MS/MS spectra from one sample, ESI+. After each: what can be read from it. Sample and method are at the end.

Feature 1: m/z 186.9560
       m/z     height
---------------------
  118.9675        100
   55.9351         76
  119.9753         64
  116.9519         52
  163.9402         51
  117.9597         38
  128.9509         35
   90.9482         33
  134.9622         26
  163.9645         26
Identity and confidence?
Reads as inorganic or metal-containing ion. RT 360 s.

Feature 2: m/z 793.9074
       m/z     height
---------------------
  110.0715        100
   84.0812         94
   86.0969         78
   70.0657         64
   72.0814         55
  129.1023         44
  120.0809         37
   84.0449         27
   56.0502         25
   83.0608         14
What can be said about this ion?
Small ions: 120.0809 C8H10N+, 110.0715 C5H8N3+, 86.0969 C5H12N+, 84.0812 C5H10N+, 84.0449 C4H6NO+, 83.0608 C4H7N2+, 72.0814 C4H10N+, 70.0657 C4H8N+, 56.0502 C3H6N+. Often a marker: 120.0809 (phenylalanine immonium), 110.0715 (histidine immonium), 86.0969 (leucine or isoleucine immonium); isomers are possible. RT 361 s.

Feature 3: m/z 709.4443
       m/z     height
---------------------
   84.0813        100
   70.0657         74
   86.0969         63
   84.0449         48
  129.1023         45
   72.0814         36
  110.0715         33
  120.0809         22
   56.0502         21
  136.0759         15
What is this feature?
Small ions: 120.0809 C8H10N+, 110.0715 C5H8N3+, 86.0969 C5H12N+, 84.0813 C5H10N+, 84.0449 C4H6NO+, 72.0814 C4H10N+, 70.0657 C4H8N+, 56.0502 C3H6N+. Often a marker: 120.0809 (phenylalanine immonium), 110.0715 (histidine immonium), 86.0969 (leucine or isoleucine immonium); isomers are possible. RT 362 s.

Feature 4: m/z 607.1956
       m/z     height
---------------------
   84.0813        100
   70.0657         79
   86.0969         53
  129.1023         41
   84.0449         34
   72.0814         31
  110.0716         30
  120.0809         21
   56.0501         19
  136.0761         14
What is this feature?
Small ions: 120.0809 C8H10N+, 86.0969 C5H12N+, 84.0813 C5H10N+, 84.0449 C4H6NO+, 72.0814 C4H10N+, 70.0657 C4H8N+, 56.0501 C3H6N+. Often a marker: 120.0809 (phenylalanine immonium), 86.0969 (leucine or isoleucine immonium), 84.0813 (lysine or pipecolate immonium); isomers are possible. RT 364 s.

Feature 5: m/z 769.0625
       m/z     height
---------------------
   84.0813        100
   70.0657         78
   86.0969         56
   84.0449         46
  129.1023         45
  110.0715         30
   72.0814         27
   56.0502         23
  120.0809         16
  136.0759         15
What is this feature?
Small ions: 120.0809 C8H10N+, 110.0715 C5H8N3+, 86.0969 C5H12N+, 84.0813 C5H10N+, 84.0449 C4H6NO+, 72.0814 C4H10N+, 70.0657 C4H8N+, 56.0502 C3H6N+. Often a marker: 120.0809 (phenylalanine immonium), 110.0715 (histidine immonium), 86.0969 (leucine or isoleucine immonium); isomers are possible. RT 365 s.

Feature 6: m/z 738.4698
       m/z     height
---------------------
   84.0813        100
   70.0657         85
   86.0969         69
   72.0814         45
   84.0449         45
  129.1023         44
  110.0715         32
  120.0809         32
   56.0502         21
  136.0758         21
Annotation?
Small ions: 120.0809 C8H10N+, 110.0715 C5H8N3+, 86.0969 C5H12N+, 84.0813 C5H10N+, 84.0449 C4H6NO+, 72.0814 C4H10N+, 70.0657 C4H8N+, 56.0502 C3H6N+. Often a marker: 120.0809 (phenylalanine immonium), 110.0715 (histidine immonium), 86.0969 (leucine or isoleucine immonium); isomers are possible. RT 365 s.

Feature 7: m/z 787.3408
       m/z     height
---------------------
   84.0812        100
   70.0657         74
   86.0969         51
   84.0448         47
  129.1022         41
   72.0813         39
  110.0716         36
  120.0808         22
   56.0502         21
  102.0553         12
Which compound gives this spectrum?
Small ions: 120.0808 C8H10N+, 102.0553 C4H8NO2+, 86.0969 C5H12N+, 84.0812 C5H10N+, 84.0448 C4H6NO+, 72.0813 C4H10N+, 70.0657 C4H8N+, 56.0502 C3H6N+. Often a marker: 120.0808 (phenylalanine immonium), 84.0812 (lysine or pipecolate immonium), 84.0448 (glutamate or glutamine fragment); isomers are possible. RT 368 s.

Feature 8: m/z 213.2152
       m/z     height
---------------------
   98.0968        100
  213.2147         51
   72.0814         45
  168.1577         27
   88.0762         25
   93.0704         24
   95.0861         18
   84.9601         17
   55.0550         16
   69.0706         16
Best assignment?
Neutral losses: C2H7N to 168.1577. RT 420 s.

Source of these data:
Source: Golden Syrian hamster
Instrument: Q Exactive Plus
Study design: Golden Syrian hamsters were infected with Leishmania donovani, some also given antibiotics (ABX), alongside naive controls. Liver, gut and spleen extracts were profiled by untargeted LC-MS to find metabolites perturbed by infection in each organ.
Run details: health: infected with Leishmania donovani; treatment: antibiotics; material: spleen; method: C8 column, positive mode, Q Exactive Plus
Data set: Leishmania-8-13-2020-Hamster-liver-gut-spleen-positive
